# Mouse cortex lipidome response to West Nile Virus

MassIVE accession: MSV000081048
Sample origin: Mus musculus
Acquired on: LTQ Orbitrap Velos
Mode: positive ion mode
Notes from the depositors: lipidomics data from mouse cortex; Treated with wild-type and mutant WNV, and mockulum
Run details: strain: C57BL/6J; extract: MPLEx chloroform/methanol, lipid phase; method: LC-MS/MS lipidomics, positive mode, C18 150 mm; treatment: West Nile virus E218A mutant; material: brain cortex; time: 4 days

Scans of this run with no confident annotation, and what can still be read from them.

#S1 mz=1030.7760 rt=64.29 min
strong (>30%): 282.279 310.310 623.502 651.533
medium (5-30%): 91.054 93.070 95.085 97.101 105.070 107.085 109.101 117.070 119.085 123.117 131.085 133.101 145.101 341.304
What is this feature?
Tentative composition C61H109NO9P+. A better scan would help confirm this.
Structure candidates for C61H108NO9P [M+H]+, most likely first: CCC=CCC=CCC=CCCCCCCCCCC(=O)OCC(COP(=O)(O)OCCNC(=O)CCCCCCCCCCCCCCC)OC(=O)CCCCCCCCCC=CCC=CCC=CCC, p=0.06 | CCC=CCC=CCC=CCC=CCC=CCC=CCCCCCCCCCCCCCCCCC(=O)OCC(COP(=O)(O)OCCNC(=O)CCCCCCCCCCCCCCC)OC(=O)CCC, p=0.03 | CCC=CCC=CCC=CCCCCCCCCCC(=O)OC(COC(=O)CCCCCCC=CCC=CCC=CCCCCC)COP(=O)(O)OCCNC(=O)CCCCCCCCCCCCCCC, p=0.03 | something else, p=0.88
Fragment ions: 341.304 C21H41O3+ | 310.310 C20H40NO+ | 282.279 C18H36NO+ | 145.101 C11H13+ | 133.101 C10H13+ | 131.085 C10H11+ | 123.117 C9H15+ | 119.085 C9H11+ | 117.070 C9H9+ | 109.101 C8H13+ | 107.085 C8H11+ | 105.070 C8H9+ | 97.101 C7H13+ | 95.085 C7H11+ | 93.070 C7H9+ | 91.054 C7H7+

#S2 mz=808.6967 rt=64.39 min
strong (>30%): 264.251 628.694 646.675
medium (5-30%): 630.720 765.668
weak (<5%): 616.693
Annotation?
The ion is C49H94NO7+. A better scan would help confirm this.

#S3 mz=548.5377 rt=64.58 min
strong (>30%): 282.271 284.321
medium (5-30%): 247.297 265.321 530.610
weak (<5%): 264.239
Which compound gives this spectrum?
The ion is C36H70NO2+. A better scan would help confirm this. Some main peaks are unassigned, so the spectrum may be mixed.
